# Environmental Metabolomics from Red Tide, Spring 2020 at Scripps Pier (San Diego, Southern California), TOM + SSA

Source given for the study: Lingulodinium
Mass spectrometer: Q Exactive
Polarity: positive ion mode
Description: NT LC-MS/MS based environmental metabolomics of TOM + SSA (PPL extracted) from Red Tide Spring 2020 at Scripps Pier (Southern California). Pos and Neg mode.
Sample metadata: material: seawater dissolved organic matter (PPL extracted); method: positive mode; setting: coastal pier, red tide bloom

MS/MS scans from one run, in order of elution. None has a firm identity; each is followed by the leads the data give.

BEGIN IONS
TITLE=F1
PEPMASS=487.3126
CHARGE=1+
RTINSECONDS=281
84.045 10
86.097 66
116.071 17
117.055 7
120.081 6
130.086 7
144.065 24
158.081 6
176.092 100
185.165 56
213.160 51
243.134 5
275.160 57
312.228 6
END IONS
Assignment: Best ion formula, uncertain: C23H43N4O7+. Confidence 0.51.
Assigned peaks: m/z 84.045 C4H6NO+; m/z 86.097 C5H12N+; m/z 116.071 C5H10NO2+; m/z 117.055 C5H9O3+; m/z 130.086 C6H12NO2+; m/z 144.065 C6H10NO3+; m/z 158.081 C7H12NO3+; m/z 176.092 C7H14NO4+; m/z 185.165 C10H21N2O+; m/z 213.160 C11H21N2O2+; m/z 243.134 C11H19N2O4+; m/z 275.160 C12H23N2O5+; m/z 312.228 C16H30N3O3+

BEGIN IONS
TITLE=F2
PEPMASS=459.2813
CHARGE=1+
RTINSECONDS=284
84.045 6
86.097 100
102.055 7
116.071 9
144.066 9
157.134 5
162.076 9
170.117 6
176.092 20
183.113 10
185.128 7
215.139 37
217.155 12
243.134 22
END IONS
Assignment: Best ion formula, uncertain: C21H39N4O7+. Confidence 0.55.
Assigned peaks: m/z 84.045 C4H6NO+; m/z 86.097 C5H12N+; m/z 102.055 C4H8NO2+; m/z 116.071 C5H10NO2+; m/z 144.066 C6H10NO3+; m/z 157.134 C8H17N2O+; m/z 162.076 C6H12NO4+; m/z 170.117 C9H16NO2+; m/z 176.092 C7H14NO4+; m/z 183.113 C9H15N2O2+; m/z 185.128 C9H17N2O2+; m/z 215.139 C10H19N2O3+; m/z 217.155 C10H21N2O3+; m/z 243.134 C11H19N2O4+

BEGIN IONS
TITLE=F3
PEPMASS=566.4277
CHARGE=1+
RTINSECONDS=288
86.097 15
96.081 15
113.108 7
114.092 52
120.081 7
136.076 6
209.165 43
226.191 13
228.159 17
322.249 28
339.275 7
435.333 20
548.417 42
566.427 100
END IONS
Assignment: [M+H]+ of C30H55N5O5; best candidate, uncertain: O=C1CCCCCNC(=O)CCCCCNC(=O)CCCCCNC(=O)CCCCCNC(=O)CCCCCN1. Confidence 0.57.
Possible structures for C30H55N5O5 [M+H]+ (probability): 57% O=C1CCCCCNC(=O)CCCCCNC(=O)CCCCCNC(=O)CCCCCNC(=O)CCCCCN1; 43% other
Assigned peaks: m/z 86.097 C5H12N+; m/z 96.081 C6H10N+; m/z 113.108 C6H13N2+; m/z 114.092 C6H12NO+; m/z 136.076 C8H10NO+; m/z 209.165 C12H21N2O+; m/z 226.191 C12H24N3O+; m/z 228.159 C12H22NO3+; m/z 322.249 C18H32N3O2+; m/z 339.275 C18H35N4O2+; m/z 435.333 C24H43N4O3+; m/z 548.417 C30H54N5O4+ (loss of H2O); m/z 566.427 precursor

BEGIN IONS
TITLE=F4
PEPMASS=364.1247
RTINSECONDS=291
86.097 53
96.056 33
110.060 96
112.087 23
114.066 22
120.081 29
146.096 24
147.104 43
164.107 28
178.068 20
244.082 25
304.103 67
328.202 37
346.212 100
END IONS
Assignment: Losses from the precursor: C2H4O2 to 304.103. Small ions: 164.107 C10H14NO+, 146.096 C10H12N+, 114.066 C4H8N3O+, 112.087 C5H10N3+, 110.060 C6H8NO+, 96.056 C4H6N3+, 86.097 C5H12N+. No confident formula. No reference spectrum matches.

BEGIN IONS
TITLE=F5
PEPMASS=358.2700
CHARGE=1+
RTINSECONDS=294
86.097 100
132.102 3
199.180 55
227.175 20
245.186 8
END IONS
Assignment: Likely formula C18H35N3O4 ([M+H]+, ion C18H36N3O4+). Confidence 0.99.
Possible structures for C18H35N3O4 [M+H]+ (probability): 15% Leu-leu-leu, CC(C)CC(N)C(=O)NC(CC(C)C)C(=O)NC(CC(C)C)C(=O)O; 4% Ile-Ile-Ile, CCC(C)C(N)C(=O)NC(C(=O)NC(C(=O)O)C(C)CC)C(C)CC; 81% other
Assigned peaks: m/z 86.097 C5H12N+; m/z 199.180 C11H23N2O+; m/z 227.175 C12H23N2O2+; m/z 245.186 C12H25N2O3+

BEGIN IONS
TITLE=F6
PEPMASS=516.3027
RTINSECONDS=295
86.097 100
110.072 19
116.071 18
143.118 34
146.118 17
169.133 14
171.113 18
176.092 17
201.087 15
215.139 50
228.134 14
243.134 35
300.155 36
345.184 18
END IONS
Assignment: Best ion formula, uncertain: C23H42N5O8+. This ion alone may not settle the call. Confidence 0.64.
Assigned peaks: m/z 86.097 C5H12N+; m/z 110.072 C5H8N3+; m/z 116.071 C5H10NO2+; m/z 143.118 C7H15N2O+; m/z 146.118 C7H16NO2+; m/z 169.133 C9H17N2O+; m/z 171.113 C8H15N2O2+; m/z 176.092 C7H14NO4+; m/z 201.087 C8H13N2O4+; m/z 215.139 C10H19N2O3+; m/z 228.134 C10H18N3O3+; m/z 243.134 C11H19N2O4+; m/z 300.155 C13H22N3O5+

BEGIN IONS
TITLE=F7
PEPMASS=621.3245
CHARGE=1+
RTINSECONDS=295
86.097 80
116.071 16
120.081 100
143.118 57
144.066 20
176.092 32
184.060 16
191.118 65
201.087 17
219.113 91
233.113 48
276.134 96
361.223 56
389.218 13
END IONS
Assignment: Best ion formula, uncertain: C29H45N6O9+. Confidence 0.62.
Possible structures for C29H44N6O9 [M+H]+ (probability): 13% CC(N)C(=O)NC(Cc1ccccc1)C(=O)NC(CCC(=O)O)C(=O)NC(C(=O)NC(C(=O)NCC(=O)O)C(C)C)C(C)C; 5% CCC(C)C(NC(=O)C(CCC(N)=O)NC(=O)C(N)Cc1ccccc1)C(=O)NC(CC(=O)O)C(=O)NC(C(=O)O)C(C)C (in silico); 5% CC(C)CC(NC(=O)C(N)Cc1ccccc1)C(=O)NC(CC(=O)O)C(=O)NC(CCC(N)=O)C(=O)NC(C(=O)O)C(C)C; 77% other
Assigned peaks: m/z 86.097 C5H12N+; m/z 116.071 C5H10NO2+; m/z 143.118 C7H15N2O+; m/z 144.066 C6H10NO3+; m/z 176.092 C7H14NO4+; m/z 184.060 C8H10NO4+; m/z 191.118 C11H15N2O+; m/z 201.087 C8H13N2O4+; m/z 219.113 C12H15N2O2+; m/z 233.113 C9H17N2O5+; m/z 276.134 C14H18N3O3+

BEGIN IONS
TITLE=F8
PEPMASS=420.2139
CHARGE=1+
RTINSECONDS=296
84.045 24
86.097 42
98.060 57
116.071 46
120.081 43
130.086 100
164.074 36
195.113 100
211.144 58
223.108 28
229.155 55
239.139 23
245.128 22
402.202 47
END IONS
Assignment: Small ions: 130.086 C6H12NO2+, 116.071 C5H10NO2+, 98.060 C5H8NO+, 86.097 C5H12N+, 84.045 C4H6NO+. Candidate ion formulas, none certain: C21H30N3O6+ 0.17. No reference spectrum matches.

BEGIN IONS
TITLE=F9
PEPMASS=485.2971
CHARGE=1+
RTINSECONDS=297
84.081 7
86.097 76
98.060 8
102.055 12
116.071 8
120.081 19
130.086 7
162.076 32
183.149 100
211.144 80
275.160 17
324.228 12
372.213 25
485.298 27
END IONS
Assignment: Likely formula C23H40N4O7 ([M+H]+, ion C23H41N4O7+). This scan alone may not settle the call. Confidence 0.76.
Assigned peaks: m/z 84.081 C5H10N+; m/z 86.097 C5H12N+; m/z 98.060 C5H8NO+; m/z 102.055 C4H8NO2+; m/z 116.071 C5H10NO2+; m/z 130.086 C6H12NO2+; m/z 162.076 C6H12NO4+; m/z 183.149 C10H19N2O+; m/z 211.144 C11H19N2O2+; m/z 275.160 C12H23N2O5+; m/z 324.228 C17H30N3O3+; m/z 372.213 C17H30N3O6+; m/z 485.298 precursor

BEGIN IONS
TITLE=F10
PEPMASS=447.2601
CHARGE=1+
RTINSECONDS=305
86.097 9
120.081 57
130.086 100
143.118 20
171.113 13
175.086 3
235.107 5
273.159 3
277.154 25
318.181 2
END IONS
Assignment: Best ion formula, uncertain: C23H35N4O5+. This ion alone may not settle the call. Confidence 0.76.
Assigned peaks: m/z 86.097 C5H12N+; m/z 130.086 C6H12NO2+; m/z 143.118 C7H15N2O+; m/z 171.113 C8H15N2O2+; m/z 235.107 C12H15N2O3+; m/z 277.154 C15H21N2O3+

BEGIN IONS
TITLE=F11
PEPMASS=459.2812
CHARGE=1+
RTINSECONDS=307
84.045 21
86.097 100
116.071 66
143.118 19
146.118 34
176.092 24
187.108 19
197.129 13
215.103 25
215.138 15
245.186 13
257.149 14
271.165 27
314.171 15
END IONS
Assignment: Best ion formula, uncertain: C21H39N4O7+. Confidence 0.55.
Assigned peaks: m/z 84.045 C4H6NO+; m/z 86.097 C5H12N+; m/z 116.071 C5H10NO2+; m/z 143.118 C7H15N2O+; m/z 146.118 C7H16NO2+; m/z 176.092 C7H14NO4+; m/z 187.108 C8H15N2O3+; m/z 197.129 C10H17N2O2+; m/z 215.103 C9H15N2O4+; m/z 245.186 C12H25N2O3+; m/z 257.149 C12H21N2O4+; m/z 271.165 C13H23N2O4+; m/z 314.171 C14H24N3O5+

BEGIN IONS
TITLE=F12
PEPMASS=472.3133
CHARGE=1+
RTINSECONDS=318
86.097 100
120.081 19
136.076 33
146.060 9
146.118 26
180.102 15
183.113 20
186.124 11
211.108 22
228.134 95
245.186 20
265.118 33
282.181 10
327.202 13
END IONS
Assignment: Likely formula C22H41N5O6 ([M+H]+, ion C22H42N5O6+). This scan alone may not settle the call. Confidence 0.78.
Assigned peaks: m/z 86.097 C5H12N+; m/z 136.076 C8H10NO+; m/z 146.060 C9H8NO+; m/z 146.118 C7H16NO2+; m/z 180.102 C10H14NO2+; m/z 183.113 C9H15N2O2+; m/z 186.124 C8H16N3O2+; m/z 211.108 C10H15N2O3+; m/z 228.134 C10H18N3O3+; m/z 245.186 C12H25N2O3+; m/z 282.181 C14H24N3O3+

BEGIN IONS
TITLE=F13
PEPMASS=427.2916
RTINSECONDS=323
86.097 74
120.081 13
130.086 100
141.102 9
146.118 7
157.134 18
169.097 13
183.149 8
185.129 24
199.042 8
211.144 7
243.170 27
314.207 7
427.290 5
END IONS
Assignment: Best ion formula, uncertain: C21H39N4O5+. This ion alone may not settle the call. Confidence 0.61.
Assigned peaks: m/z 86.097 C5H12N+; m/z 130.086 C6H12NO2+; m/z 141.102 C7H13N2O+; m/z 146.118 C7H16NO2+; m/z 157.134 C8H17N2O+; m/z 169.097 C8H13N2O2+; m/z 183.149 C10H19N2O+; m/z 185.129 C9H17N2O2+; m/z 211.144 C11H19N2O2+; m/z 243.170 C12H23N2O3+; m/z 314.207 C15H28N3O4+; m/z 427.290 precursor

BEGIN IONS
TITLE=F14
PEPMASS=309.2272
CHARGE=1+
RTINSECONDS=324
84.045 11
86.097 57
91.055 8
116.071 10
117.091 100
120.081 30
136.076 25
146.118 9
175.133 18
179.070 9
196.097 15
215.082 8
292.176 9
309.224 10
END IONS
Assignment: Small ions: 146.118 C7H16NO2+, 136.076 C8H10NO+, 117.091 C6H13O2+, 116.071 C5H10NO2+, 91.055 C7H7+, 86.097 C5H12N+, 84.045 C4H6NO+. No confident formula. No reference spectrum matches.

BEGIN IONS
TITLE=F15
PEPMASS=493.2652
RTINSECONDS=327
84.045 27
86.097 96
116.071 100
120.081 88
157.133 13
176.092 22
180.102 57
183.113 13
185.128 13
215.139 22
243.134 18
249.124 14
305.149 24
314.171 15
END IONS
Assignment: Best ion formula, uncertain: C24H37N4O7+. Confidence 0.51.
Assigned peaks: m/z 84.045 C4H6NO+; m/z 86.097 C5H12N+; m/z 116.071 C5H10NO2+; m/z 157.133 C8H17N2O+; m/z 176.092 C7H14NO4+; m/z 180.102 C10H14NO2+; m/z 183.113 C9H15N2O2+; m/z 185.128 C9H17N2O2+; m/z 215.139 C10H19N2O3+; m/z 243.134 C11H19N2O4+; m/z 249.124 C13H17N2O3+; m/z 305.149 C16H21N2O4+; m/z 314.171 C14H24N3O5+

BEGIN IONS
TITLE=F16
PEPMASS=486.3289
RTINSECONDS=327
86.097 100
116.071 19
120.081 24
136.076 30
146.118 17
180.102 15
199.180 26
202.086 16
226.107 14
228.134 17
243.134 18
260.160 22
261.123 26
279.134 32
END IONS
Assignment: Likely formula C23H43N5O6 ([M+H]+, ion C23H44N5O6+). This scan alone may not settle the call. Confidence 0.84.
Assigned peaks: m/z 86.097 C5H12N+; m/z 116.071 C5H10NO2+; m/z 136.076 C8H10NO+; m/z 146.118 C7H16NO2+; m/z 180.102 C10H14NO2+; m/z 199.180 C11H23N2O+; m/z 202.086 C12H12NO2+; m/z 226.107 C11H16NO4+; m/z 228.134 C10H18N3O3+; m/z 243.134 C11H19N2O4+; m/z 260.160 C11H22N3O4+; m/z 261.123 C14H17N2O3+

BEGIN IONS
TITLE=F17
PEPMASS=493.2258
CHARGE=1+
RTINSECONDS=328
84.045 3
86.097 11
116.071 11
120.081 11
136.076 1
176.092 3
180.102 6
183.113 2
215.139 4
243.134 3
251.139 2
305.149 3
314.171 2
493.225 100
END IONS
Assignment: Small ions: 136.076 C8H10NO+, 116.071 C5H10NO2+, 86.097 C5H12N+, 84.045 C4H6NO+. No confident formula. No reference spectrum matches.

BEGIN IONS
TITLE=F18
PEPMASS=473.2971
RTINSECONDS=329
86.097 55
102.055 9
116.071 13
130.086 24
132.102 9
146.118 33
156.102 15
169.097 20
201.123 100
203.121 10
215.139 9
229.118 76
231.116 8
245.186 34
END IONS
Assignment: Best ion formula, uncertain: C22H41N4O7+. Confidence 0.61.
Assigned peaks: m/z 86.097 C5H12N+; m/z 102.055 C4H8NO2+; m/z 116.071 C5H10NO2+; m/z 130.086 C6H12NO2+; m/z 132.102 C6H14NO2+; m/z 146.118 C7H16NO2+; m/z 156.102 C8H14NO2+; m/z 169.097 C8H13N2O2+; m/z 201.123 C9H17N2O3+; m/z 215.139 C10H19N2O3+; m/z 229.118 C10H17N2O4+; m/z 245.186 C12H25N2O3+

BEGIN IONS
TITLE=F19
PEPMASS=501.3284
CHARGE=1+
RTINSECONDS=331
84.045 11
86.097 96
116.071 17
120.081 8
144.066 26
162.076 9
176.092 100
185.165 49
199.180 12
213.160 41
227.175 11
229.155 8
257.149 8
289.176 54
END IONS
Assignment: Best ion formula, uncertain: C24H45N4O7+. Confidence 0.65.
Assigned peaks: m/z 84.045 C4H6NO+; m/z 86.097 C5H12N+; m/z 116.071 C5H10NO2+; m/z 144.066 C6H10NO3+; m/z 162.076 C6H12NO4+; m/z 176.092 C7H14NO4+; m/z 185.165 C10H21N2O+; m/z 199.180 C11H23N2O+; m/z 213.160 C11H21N2O2+; m/z 227.175 C12H23N2O2+; m/z 229.155 C11H21N2O3+; m/z 289.176 C13H25N2O5+

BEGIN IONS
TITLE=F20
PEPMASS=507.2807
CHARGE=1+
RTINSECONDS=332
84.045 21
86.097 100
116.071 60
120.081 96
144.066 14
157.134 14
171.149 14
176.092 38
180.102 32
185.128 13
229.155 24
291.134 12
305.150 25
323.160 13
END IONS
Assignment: Likely formula C25H38N4O7 ([M+H]+, ion C25H39N4O7+). Class: Polypeptides. This scan alone may not settle the call. Confidence 0.91.
Assigned peaks: m/z 84.045 C4H6NO+; m/z 86.097 C5H12N+; m/z 116.071 C5H10NO2+; m/z 144.066 C6H10NO3+; m/z 157.134 C8H17N2O+; m/z 171.149 C9H19N2O+; m/z 176.092 C7H14NO4+; m/z 180.102 C10H14NO2+; m/z 185.128 C9H17N2O2+; m/z 229.155 C11H21N2O3+; m/z 291.134 C15H19N2O4+; m/z 305.150 C16H21N2O4+; m/z 323.160 C16H23N2O5+

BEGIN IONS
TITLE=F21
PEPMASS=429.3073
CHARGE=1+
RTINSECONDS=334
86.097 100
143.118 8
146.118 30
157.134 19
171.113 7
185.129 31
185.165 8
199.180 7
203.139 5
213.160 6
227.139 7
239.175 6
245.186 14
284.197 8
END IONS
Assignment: Likely formula C21H40N4O5 ([M+H]+, ion C21H41N4O5+). Confidence 0.87.
Assigned peaks: m/z 86.097 C5H12N+; m/z 143.118 C7H15N2O+; m/z 146.118 C7H16NO2+; m/z 157.134 C8H17N2O+; m/z 171.113 C8H15N2O2+; m/z 185.129 C9H17N2O2+; m/z 185.165 C10H21N2O+; m/z 199.180 C11H23N2O+; m/z 203.139 C9H19N2O3+; m/z 213.160 C11H21N2O2+; m/z 227.139 C11H19N2O3+; m/z 239.175 C13H23N2O2+; m/z 245.186 C12H25N2O3+; m/z 284.197 C14H26N3O3+

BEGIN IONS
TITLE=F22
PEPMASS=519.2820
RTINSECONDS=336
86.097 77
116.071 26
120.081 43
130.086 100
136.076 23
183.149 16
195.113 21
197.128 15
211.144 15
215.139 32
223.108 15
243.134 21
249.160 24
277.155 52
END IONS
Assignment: Small ions: 136.076 C8H10NO+, 130.086 C6H12NO2+, 116.071 C5H10NO2+, 86.097 C5H12N+. Candidate ion formulas, none certain: C26H39N4O7+ 0.10. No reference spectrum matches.

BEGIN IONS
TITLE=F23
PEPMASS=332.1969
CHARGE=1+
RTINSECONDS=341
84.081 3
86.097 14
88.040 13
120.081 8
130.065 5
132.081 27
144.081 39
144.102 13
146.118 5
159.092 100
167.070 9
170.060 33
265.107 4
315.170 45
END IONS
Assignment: Likely COC(=O)C(CC(C)C)NC(=O)C(N)Cc1c[nH]c2ccccc12 or a close isomer (C18H25N3O3, [M+H]+). Class: Carboxylic acids and derivatives. Confidence 0.73.
Possible structures for C18H25N3O3 [M+H]+ (probability): 73% COC(=O)C(CC(C)C)NC(=O)C(N)Cc1c[nH]c2ccccc12; 27% other
Assigned peaks: m/z 86.097 C5H12N+; m/z 88.040 C3H6NO2+; m/z 130.065 C9H8N+; m/z 132.081 C9H10N+; m/z 144.081 C10H10N+; m/z 144.102 C7H14NO2+; m/z 146.118 C7H16NO2+; m/z 159.092 C10H11N2+; m/z 167.070 C9H11O3+; m/z 170.060 C11H8NO+; m/z 315.170 C18H23N2O3+ (loss of NH3)

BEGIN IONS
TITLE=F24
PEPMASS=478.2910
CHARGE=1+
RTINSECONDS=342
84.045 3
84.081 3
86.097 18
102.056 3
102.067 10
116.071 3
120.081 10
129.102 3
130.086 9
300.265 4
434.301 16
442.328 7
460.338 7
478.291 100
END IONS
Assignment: Best ion formula, uncertain: C25H40N3O6+. This scan alone may not settle the call. Confidence 0.71.
Assigned peaks: m/z 84.045 C4H6NO+; m/z 84.081 C5H10N+; m/z 86.097 C5H12N+; m/z 102.056 C4H8NO2+; m/z 102.067 C3H8N3O+; m/z 116.071 C5H10NO2+; m/z 129.102 C6H13N2O+; m/z 130.086 C6H12NO2+; m/z 300.265 C16H34N3O2+; m/z 434.301 C24H40N3O4+ (loss of CO2); m/z 478.291 precursor

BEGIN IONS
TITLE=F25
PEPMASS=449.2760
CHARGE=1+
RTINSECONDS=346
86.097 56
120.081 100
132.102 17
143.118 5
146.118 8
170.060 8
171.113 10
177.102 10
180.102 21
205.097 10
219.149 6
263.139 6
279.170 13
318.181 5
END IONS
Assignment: Likely formula C23H36N4O5 ([M+H]+, ion C23H37N4O5+). Class: Polypeptides. Confidence 0.90.
Assigned peaks: m/z 86.097 C5H12N+; m/z 132.102 C6H14NO2+; m/z 143.118 C7H15N2O+; m/z 146.118 C7H16NO2+; m/z 170.060 C11H8NO+; m/z 171.113 C8H15N2O2+; m/z 177.102 C10H13N2O+; m/z 180.102 C10H14NO2+; m/z 205.097 C11H13N2O2+; m/z 219.149 C13H19N2O+; m/z 263.139 C14H19N2O3+; m/z 279.170 C15H23N2O3+; m/z 318.181 C17H24N3O3+

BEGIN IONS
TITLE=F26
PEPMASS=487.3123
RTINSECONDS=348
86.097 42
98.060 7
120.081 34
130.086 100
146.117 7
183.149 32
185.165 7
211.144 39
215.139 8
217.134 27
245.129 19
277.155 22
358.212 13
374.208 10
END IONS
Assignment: Best ion formula, uncertain: C23H43N4O7+. Confidence 0.58.
Assigned peaks: m/z 86.097 C5H12N+; m/z 98.060 C5H8NO+; m/z 130.086 C6H12NO2+; m/z 146.117 C7H16NO2+; m/z 183.149 C10H19N2O+; m/z 185.165 C10H21N2O+; m/z 211.144 C11H19N2O2+; m/z 215.139 C10H19N2O3+; m/z 217.134 C13H17N2O+; m/z 245.129 C14H17N2O2+; m/z 358.212 C20H28N3O3+; m/z 374.208 C20H28N3O4+

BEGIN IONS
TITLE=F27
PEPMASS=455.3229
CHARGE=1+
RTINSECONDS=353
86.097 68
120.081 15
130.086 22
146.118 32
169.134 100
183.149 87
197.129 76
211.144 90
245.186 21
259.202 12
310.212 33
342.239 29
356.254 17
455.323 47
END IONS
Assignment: Likely formula C23H42N4O5 ([M+H]+, ion C23H43N4O5+). Confidence 0.82.
Assigned peaks: m/z 86.097 C5H12N+; m/z 130.086 C6H12NO2+; m/z 146.118 C7H16NO2+; m/z 169.134 C9H17N2O+; m/z 183.149 C10H19N2O+; m/z 197.129 C10H17N2O2+; m/z 211.144 C11H19N2O2+; m/z 245.186 C12H25N2O3+; m/z 259.202 C13H27N2O3+; m/z 310.212 C16H28N3O3+; m/z 342.239 C17H32N3O4+; m/z 356.254 C18H34N3O4+ (loss of C5H9NO); m/z 455.323 precursor

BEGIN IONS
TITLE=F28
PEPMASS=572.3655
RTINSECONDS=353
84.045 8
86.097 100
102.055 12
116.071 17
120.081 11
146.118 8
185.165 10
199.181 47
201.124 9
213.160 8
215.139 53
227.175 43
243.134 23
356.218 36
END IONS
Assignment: Tentatively CCC(C)C(NC(=O)C(CC(C)C)NC(=O)C(NC(=O)C(N)CCC(=O)O)C(C)C)C(=O)NC(C(=O)O)C(C)C or a related isomer (C27H49N5O8, [M+H]+). Confidence 0.50.
Assigned peaks: m/z 84.045 C4H6NO+; m/z 86.097 C5H12N+; m/z 102.055 C4H8NO2+; m/z 116.071 C5H10NO2+; m/z 146.118 C7H16NO2+; m/z 185.165 C10H21N2O+; m/z 199.181 C11H23N2O+; m/z 201.124 C9H17N2O3+; m/z 213.160 C11H21N2O2+; m/z 215.139 C10H19N2O3+; m/z 227.175 C12H23N2O2+; m/z 243.134 C11H19N2O4+; m/z 356.218 C17H30N3O5+

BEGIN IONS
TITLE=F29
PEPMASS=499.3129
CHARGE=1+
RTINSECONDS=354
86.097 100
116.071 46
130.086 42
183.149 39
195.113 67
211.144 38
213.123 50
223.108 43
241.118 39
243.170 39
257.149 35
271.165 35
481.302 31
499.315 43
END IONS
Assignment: Best ion formula, uncertain: C24H43N4O7+. Confidence 0.65.
Assigned peaks: m/z 86.097 C5H12N+; m/z 116.071 C5H10NO2+; m/z 130.086 C6H12NO2+; m/z 183.149 C10H19N2O+; m/z 195.113 C10H15N2O2+; m/z 211.144 C11H19N2O2+; m/z 213.123 C10H17N2O3+; m/z 223.108 C11H15N2O3+; m/z 241.118 C11H17N2O4+; m/z 243.170 C12H23N2O3+; m/z 257.149 C12H21N2O4+; m/z 271.165 C13H23N2O4+; m/z 481.302 C24H41N4O6+ (loss of H2O); m/z 499.315 precursor
